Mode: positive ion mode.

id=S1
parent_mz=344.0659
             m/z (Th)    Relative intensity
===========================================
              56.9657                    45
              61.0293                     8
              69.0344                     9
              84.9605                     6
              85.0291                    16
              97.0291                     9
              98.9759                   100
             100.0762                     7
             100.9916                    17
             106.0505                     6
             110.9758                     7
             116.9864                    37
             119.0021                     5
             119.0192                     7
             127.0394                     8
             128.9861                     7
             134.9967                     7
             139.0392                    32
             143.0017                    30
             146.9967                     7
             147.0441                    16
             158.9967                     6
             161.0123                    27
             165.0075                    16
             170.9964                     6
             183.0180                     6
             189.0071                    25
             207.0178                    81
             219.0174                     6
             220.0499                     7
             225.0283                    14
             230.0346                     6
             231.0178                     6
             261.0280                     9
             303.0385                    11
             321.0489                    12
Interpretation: By mass alone: 139.0392 C7H7O3+, 127.0394 C6H7O3+, 106.0505 C3H8NO3+, 100.0762 C5H10NO+, 97.0291 C5H5O2+. Energy setting: 27.5.

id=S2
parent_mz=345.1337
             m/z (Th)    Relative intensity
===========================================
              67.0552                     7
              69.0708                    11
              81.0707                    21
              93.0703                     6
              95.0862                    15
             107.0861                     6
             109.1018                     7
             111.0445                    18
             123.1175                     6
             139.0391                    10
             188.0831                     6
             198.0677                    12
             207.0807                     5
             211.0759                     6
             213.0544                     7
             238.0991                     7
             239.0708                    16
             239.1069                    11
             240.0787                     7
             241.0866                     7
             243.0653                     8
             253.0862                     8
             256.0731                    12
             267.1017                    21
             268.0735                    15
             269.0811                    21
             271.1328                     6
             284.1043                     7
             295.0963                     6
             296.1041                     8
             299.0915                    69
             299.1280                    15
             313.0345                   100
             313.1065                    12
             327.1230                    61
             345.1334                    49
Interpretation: Likely formula C19H20O6 ([M+H]+, ion C19H21O6+). Likely class: 2-arylbenzofuran flavonoids. Confidence 0.95. Energy setting: 27.5.
Peak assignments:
  67.0552 C5H7+
  69.0708 C5H9+
  81.0707 C6H9+
  93.0703 C7H9+
  95.0862 C7H11+
  107.0861 C8H11+
  109.1018 C8H13+
  111.0445 C6H7O2+
  123.1175 C9H15+
  139.0391 C7H7O3+
  198.0677 C13H10O2+•
  207.0807 C15H11O+ (C4H10O5 lost)
  211.0759 C14H11O2+ (C5H10O4 lost)
  213.0544 C13H9O3+ (C6H12O3 lost)
  239.0708 C15H11O3+ (C4H10O3 lost)
  239.1069 C16H15O2+ (C3H6O4 lost)
  241.0866 C15H13O3+ (C4H8O3 lost)
  243.0653 C14H11O4+ (C5H10O2 lost)
  253.0862 C16H13O3+ (C3H8O3 lost)
  256.0731 C15H12O4+•
  267.1017 C17H15O3+ (C2H6O3 lost)
  268.0735 C16H12O4+•
  269.0811 C16H13O4+ (C3H8O2 lost)
  271.1328 C17H19O3+ (C2H2O3 lost)
  295.0963 C18H15O4+ (CH6O2 lost)
  299.0915 C17H15O5+ (C2H6O lost)
  299.1280 C18H19O4+ (CH2O2 lost)
  327.1230 C19H19O5+ (H2O lost)
  345.1334 C19H21O6+ precursor

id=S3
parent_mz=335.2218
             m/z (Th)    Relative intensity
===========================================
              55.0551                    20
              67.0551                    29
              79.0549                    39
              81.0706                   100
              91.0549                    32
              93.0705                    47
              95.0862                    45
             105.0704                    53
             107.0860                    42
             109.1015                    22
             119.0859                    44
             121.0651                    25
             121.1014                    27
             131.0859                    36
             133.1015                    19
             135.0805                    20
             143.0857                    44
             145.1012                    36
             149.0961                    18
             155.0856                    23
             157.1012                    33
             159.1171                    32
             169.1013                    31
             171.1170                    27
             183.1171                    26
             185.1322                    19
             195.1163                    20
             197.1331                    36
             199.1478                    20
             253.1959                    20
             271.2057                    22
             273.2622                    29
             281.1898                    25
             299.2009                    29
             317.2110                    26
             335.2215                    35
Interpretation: Likely formula C20H30O4 ([M+H]+, ion C20H31O4+). Confidence 0.77. Energy setting: 27.5.
Peak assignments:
  55.0551 C4H7+
  67.0551 C5H7+
  79.0549 C6H7+
  81.0706 C6H9+
  91.0549 C7H7+
  93.0705 C7H9+
  95.0862 C7H11+
  105.0704 C8H9+
  107.0860 C8H11+
  109.1015 C8H13+
  119.0859 C9H11+
  121.0651 C8H9O+
  121.1014 C9H13+
  131.0859 C10H11+
  133.1015 C10H13+
  135.0805 C9H11O+
  143.0857 C11H11+ (C9H20O4 lost)
  145.1012 C11H13+ (C9H18O4 lost)
  149.0961 C10H13O+ (C10H18O3 lost)
  155.0856 C12H11+ (C8H20O4 lost)
  157.1012 C12H13+ (C8H18O4 lost)
  159.1171 C12H15+ (C8H16O4 lost)
  169.1013 C13H13+ (C7H18O4 lost)
  171.1170 C13H15+ (C7H16O4 lost)
  183.1171 C14H15+ (C6H16O4 lost)
  185.1322 C14H17+ (C6H14O4 lost)
  199.1478 C15H19+ (C5H12O4 lost)
  253.1959 C19H25+ (CH6O4 lost)
  271.2057 C19H27O+ (CH2O2 + H2O lost)
  281.1898 C20H25O+ (3 H2O lost)
  299.2009 C20H27O2+ (2 H2O lost)
  317.2110 C20H29O3+ (H2O lost)
  335.2215 C20H31O4+ precursor

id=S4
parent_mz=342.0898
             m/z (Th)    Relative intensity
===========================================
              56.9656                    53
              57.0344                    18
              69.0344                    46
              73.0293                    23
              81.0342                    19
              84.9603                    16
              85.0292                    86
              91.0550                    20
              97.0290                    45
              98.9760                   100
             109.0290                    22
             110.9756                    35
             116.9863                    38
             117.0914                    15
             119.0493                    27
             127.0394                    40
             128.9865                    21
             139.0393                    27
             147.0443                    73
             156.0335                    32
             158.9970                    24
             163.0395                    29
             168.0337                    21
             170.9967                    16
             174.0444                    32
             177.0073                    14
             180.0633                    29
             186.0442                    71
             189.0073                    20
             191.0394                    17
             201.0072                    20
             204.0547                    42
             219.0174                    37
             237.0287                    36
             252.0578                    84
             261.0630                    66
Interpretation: By mass alone: 139.0393 C7H7O3+, 127.0394 C6H7O3+, 117.0914 C6H13O2+, 109.0290 C6H5O2+, 97.0290 C5H5O2+. Energy setting: 27.5.

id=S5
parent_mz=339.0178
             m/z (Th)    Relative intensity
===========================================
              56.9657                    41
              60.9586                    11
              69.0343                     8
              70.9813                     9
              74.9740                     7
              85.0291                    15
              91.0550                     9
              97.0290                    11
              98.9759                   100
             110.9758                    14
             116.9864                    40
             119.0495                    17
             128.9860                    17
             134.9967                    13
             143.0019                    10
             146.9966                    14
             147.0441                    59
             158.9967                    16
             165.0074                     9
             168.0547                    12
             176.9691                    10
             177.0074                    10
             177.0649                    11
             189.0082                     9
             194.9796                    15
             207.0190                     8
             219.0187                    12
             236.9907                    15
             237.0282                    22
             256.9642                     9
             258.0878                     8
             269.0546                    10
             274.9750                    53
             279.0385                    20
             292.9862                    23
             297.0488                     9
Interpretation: By mass alone: 97.0290 C5H5O2+, 85.0291 C4H5O2+. Energy setting: 27.5.

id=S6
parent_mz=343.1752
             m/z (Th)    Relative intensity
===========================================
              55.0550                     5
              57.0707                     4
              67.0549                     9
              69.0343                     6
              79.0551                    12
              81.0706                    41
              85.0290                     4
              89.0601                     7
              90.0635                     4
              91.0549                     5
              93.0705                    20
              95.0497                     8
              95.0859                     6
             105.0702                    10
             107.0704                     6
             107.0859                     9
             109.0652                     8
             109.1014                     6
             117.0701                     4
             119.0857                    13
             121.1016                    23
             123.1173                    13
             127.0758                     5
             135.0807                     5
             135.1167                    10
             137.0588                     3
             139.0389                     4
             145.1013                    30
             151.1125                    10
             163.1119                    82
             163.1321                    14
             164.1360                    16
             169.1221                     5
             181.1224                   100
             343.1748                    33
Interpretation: Likely formula C17H26O7 ([M+H]+, ion C17H27O7+). Confidence 0.82. Energy setting: 27.5.
Peak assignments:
  55.0550 C4H7+
  67.0549 C5H7+
  69.0343 C4H5O+
  79.0551 C6H7+
  81.0706 C6H9+
  85.0290 C4H5O2+
  89.0601 C4H9O2+
  91.0549 C7H7+
  93.0705 C7H9+
  95.0497 C6H7O+
  95.0859 C7H11+
  105.0702 C8H9+
  107.0704 C4H11O3+
  107.0859 C8H11+
  109.0652 C7H9O+
  109.1014 C8H13+
  119.0857 C9H11+
  121.1016 C9H13+
  123.1173 C9H15+
  127.0758 C7H11O2+
  135.0807 C9H11O+
  135.1167 C10H15+
  145.1013 C11H13+ (C6H14O7 lost)
  151.1125 C10H15O+ (C7H12O6 lost)
  163.1119 C11H15O+ (C6H12O6 lost)
  169.1221 C10H17O2+ (C7H10O5 lost)
  181.1224 C11H17O2+ (C6H10O5 lost)
  343.1748 C17H27O7+ precursor

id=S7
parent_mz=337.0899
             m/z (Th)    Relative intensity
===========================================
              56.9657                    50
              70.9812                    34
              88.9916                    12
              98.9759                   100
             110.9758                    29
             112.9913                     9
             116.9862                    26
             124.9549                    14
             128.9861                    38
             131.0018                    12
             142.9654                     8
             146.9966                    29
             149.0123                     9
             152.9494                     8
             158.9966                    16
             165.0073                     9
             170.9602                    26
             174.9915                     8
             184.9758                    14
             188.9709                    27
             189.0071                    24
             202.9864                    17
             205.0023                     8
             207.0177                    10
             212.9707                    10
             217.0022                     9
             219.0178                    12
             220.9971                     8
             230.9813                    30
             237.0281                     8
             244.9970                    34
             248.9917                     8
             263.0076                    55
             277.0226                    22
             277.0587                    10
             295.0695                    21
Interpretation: Probably not a sample metabolite as such: calcium adduct ion, CaC8H22N2O8Na+. Confidence 0.64. Energy setting: 27.5.

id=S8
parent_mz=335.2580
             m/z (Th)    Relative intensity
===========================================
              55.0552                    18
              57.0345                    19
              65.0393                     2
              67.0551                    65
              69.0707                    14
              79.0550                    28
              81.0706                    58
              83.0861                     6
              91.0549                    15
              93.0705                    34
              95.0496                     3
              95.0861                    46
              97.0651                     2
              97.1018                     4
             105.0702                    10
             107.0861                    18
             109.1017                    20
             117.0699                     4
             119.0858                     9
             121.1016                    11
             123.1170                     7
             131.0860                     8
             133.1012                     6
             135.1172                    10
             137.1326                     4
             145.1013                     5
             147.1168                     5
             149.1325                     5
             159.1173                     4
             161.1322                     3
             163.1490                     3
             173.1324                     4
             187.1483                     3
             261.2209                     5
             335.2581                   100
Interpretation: Tentatively the lipid MG 18:3 (C21H36O4, [M+H-H2O]+). Confidence 0.60. Energy setting: 27.5.
Peak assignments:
  55.0552 C4H7+
  57.0345 C3H5O+
  67.0551 C5H7+
  69.0707 C5H9+
  79.0550 C6H7+
  81.0706 C6H9+
  83.0861 C6H11+
  91.0549 C7H7+
  93.0705 C7H9+
  95.0496 C6H7O+
  95.0861 C7H11+
  97.1018 C7H13+
  105.0702 C8H9+
  107.0861 C8H11+
  109.1017 C8H13+
  117.0699 C9H9+
  119.0858 C9H11+
  121.1016 C9H13+
  123.1170 C9H15+
  131.0860 C10H11+
  133.1012 C10H13+
  135.1172 C10H15+
  137.1326 C10H17+ (C11H18O3 lost)
  145.1013 C11H13+ (C10H22O3 lost)
  147.1168 C11H15+ (C10H20O3 lost)
  149.1325 C11H17+ (C10H18O3 lost)
  159.1173 C12H15+ (C9H20O3 lost)
  161.1322 C12H17+ (C9H18O3 lost)
  163.1490 C12H19+ (C9H16O3 lost)
  173.1324 C13H17+ (C8H18O3 lost)
  187.1483 C14H19+ (C7H16O3 lost)
  261.2209 C18H29O+ (C3H6O2 lost)
  335.2581 C21H35O3+ precursor

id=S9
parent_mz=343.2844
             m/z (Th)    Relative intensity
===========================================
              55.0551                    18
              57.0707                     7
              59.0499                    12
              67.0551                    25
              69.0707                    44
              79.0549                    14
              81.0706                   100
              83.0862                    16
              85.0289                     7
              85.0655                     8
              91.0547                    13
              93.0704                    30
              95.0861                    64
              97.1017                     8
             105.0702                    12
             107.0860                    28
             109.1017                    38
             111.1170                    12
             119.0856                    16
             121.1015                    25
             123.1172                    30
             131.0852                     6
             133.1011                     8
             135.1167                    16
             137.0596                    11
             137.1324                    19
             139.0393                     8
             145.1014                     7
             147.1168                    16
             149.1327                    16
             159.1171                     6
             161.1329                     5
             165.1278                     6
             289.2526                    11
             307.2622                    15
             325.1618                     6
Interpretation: Likely formula C20H38O4 ([M+H]+, ion C20H39O4+). Confidence 0.74. Energy setting: 27.5.
Peak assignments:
  55.0551 C4H7+
  57.0707 C4H9+
  59.0499 C3H7O+
  67.0551 C5H7+
  69.0707 C5H9+
  79.0549 C6H7+
  81.0706 C6H9+
  83.0862 C6H11+
  85.0289 C4H5O2+
  85.0655 C5H9O+
  91.0547 C7H7+
  93.0704 C7H9+
  95.0861 C7H11+
  97.1017 C7H13+
  105.0702 C8H9+
  107.0860 C8H11+
  109.1017 C8H13+
  111.1170 C8H15+
  119.0856 C9H11+
  121.1015 C9H13+
  123.1172 C9H15+
  131.0852 C10H11+
  133.1011 C10H13+
  135.1167 C10H15+
  137.0596 C8H9O2+
  137.1324 C10H17+
  145.1014 C11H13+ (C9H26O4 lost)
  147.1168 C11H15+ (C9H24O4 lost)
  149.1327 C11H17+ (C9H22O4 lost)
  159.1171 C12H15+ (C8H24O4 lost)
  161.1329 C12H17+ (C8H22O4 lost)
  165.1278 C11H17O+ (C9H22O3 lost)
  289.2526 C20H33O+ (3 H2O lost)

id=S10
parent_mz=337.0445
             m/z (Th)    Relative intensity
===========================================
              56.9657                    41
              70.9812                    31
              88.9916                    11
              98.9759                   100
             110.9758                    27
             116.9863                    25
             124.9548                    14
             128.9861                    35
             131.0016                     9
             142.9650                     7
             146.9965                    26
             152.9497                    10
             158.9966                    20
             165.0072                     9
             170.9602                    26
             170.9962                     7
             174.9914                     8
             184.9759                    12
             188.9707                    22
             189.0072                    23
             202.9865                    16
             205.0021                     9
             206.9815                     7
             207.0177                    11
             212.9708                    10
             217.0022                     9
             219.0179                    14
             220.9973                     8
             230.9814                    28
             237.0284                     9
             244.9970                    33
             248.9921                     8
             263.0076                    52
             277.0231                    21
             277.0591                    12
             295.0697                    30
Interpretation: Probably not a sample metabolite as such: calcium adduct ion, CaC10H17O10+. Confidence 0.92. Energy setting: 27.5.

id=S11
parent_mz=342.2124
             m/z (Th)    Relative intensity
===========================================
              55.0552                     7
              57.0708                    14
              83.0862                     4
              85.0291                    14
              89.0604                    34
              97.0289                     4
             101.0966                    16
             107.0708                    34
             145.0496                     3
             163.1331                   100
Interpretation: [M+NH4]+ of C14H28O8; probably CCCCOCCOCCOC1OC(CO)C(O)C(O)C1O or a near isomer. Confidence 0.74. Energy setting: 27.5.
Structure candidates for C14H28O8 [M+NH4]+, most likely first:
  CCCCOCCOCCOC1OC(CO)C(O)C(O)C1O (74%)
  something else (26%)
Peak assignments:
  55.0552 C4H7+
  57.0708 C4H9+
  85.0291 C4H5O2+
  89.0604 C4H9O2+
  101.0966 C6H13O+
  107.0708 C4H11O3+
  163.1331 C8H19O3+ (C6H13NO5 lost)

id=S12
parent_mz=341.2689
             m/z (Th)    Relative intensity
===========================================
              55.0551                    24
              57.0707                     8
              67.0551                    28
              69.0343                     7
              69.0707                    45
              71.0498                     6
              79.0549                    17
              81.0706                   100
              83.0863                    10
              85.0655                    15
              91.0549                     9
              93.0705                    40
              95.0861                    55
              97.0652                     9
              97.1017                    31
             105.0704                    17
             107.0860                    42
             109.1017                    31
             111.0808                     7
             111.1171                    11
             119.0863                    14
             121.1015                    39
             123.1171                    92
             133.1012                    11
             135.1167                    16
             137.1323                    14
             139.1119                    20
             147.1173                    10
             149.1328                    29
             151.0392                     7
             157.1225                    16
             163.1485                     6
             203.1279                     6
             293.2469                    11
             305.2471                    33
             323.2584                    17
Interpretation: Likely formula C20H36O4 ([M+H]+, ion C20H37O4+). Confidence 0.77. Energy setting: 27.5.
Peak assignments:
  55.0551 C4H7+
  57.0707 C4H9+
  67.0551 C5H7+
  69.0343 C4H5O+
  69.0707 C5H9+
  71.0498 C4H7O+
  79.0549 C6H7+
  81.0706 C6H9+
  83.0863 C6H11+
  85.0655 C5H9O+
  91.0549 C7H7+
  93.0705 C7H9+
  95.0861 C7H11+
  97.0652 C6H9O+
  97.1017 C7H13+
  105.0704 C8H9+
  107.0860 C8H11+
  109.1017 C8H13+
  111.0808 C7H11O+
  111.1171 C8H15+
  119.0863 C9H11+
  121.1015 C9H13+
  123.1171 C9H15+
  133.1012 C10H13+
  135.1167 C10H15+
  137.1323 C10H17+
  139.1119 C9H15O+
  147.1173 C11H15+ (C9H22O4 lost)
  149.1328 C11H17+ (C9H20O4 lost)
  157.1225 C9H17O2+ (C11H20O2 lost)
  163.1485 C12H19+ (C8H18O4 lost)
  203.1279 C10H19O4+ (C10H18 lost)
  305.2471 C20H33O2+ (2 H2O lost)
  323.2584 C20H35O3+ (H2O lost)

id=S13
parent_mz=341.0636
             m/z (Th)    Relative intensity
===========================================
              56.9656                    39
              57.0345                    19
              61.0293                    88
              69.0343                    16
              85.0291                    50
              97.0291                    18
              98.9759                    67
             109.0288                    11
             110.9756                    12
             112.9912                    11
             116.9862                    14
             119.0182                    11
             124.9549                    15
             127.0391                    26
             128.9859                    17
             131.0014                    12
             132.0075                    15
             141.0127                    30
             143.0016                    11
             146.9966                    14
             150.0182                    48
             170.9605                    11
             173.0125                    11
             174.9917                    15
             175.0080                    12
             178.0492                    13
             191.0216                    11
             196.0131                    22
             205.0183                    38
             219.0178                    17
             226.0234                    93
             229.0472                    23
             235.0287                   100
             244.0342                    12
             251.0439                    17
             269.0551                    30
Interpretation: By mass alone: 127.0391 C6H7O3+, 109.0288 C6H5O2+, 97.0291 C5H5O2+, 85.0291 C4H5O2+. Energy setting: 27.5.

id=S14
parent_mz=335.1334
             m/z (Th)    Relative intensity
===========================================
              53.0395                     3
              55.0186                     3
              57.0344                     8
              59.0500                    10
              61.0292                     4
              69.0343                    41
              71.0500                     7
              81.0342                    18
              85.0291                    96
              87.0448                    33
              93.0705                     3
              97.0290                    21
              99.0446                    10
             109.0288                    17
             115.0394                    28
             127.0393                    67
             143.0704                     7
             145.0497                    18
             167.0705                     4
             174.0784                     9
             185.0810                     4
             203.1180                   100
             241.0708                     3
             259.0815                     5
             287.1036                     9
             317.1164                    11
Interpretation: Tentative composition C14H23O9+. Confidence 0.83. Energy setting: 27.5.
Peak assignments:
  57.0344 C3H5O+
  59.0500 C3H7O+
  61.0292 C2H5O2+
  69.0343 C4H5O+
  71.0500 C4H7O+
  81.0342 C5H5O+
  85.0291 C4H5O2+
  87.0448 C4H7O2+
  97.0290 C5H5O2+
  99.0446 C5H7O2+
  109.0288 C6H5O2+
  115.0394 C5H7O3+
  127.0393 C6H7O3+
  143.0704 C7H11O3+ (C7H12O6 lost)
  145.0497 C6H9O4+ (C8H14O5 lost)
  259.0815 C11H15O7+ (C3H8O2 lost)

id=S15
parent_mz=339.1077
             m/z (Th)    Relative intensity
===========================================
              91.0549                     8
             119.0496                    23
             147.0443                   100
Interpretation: [M+H]+ of C16H18O8; best candidate, uncertain: O=C(C=Cc1ccc(O)cc1)OC1CC(O)(C(=O)O)CC(O)C1O. Confidence 0.51. Energy setting: 27.5.
Structure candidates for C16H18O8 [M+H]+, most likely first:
  O=C(C=Cc1ccc(O)cc1)OC1CC(O)(C(=O)O)CC(O)C1O (51%)
  4-P-Coumaroylquinic acid, O=C(C=Cc1ccc(O)cc1)OC1C(O)CC(O)(C(=O)O)CC1O (12%)
  something else (37%)
Peak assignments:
  91.0549 C7H7+
  119.0496 C8H7O+
  147.0443 C9H7O2+ (C7H12O6 lost)

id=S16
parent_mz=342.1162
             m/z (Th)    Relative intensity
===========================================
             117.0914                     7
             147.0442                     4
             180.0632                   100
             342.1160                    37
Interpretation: Ranked ion formulas (unconfirmed): C13H21NNaO8+ 0.69. If right, neutral C13H21NO8, [M+Na]+. Assuming C13H21NNaO8+: main product ions: 180.0632 C7H11NNaO3+, 117.0914 C6H13O2+. Precursor loses C6H10O5 to 180.0632. Energy setting: 27.5.

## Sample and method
Organism listed for the study: Biancaea decapetala
Mass spectrometer: Q Exactive
Study: Reference metabolome of Biancaea decapetala, several tissues, redundant spectra removed
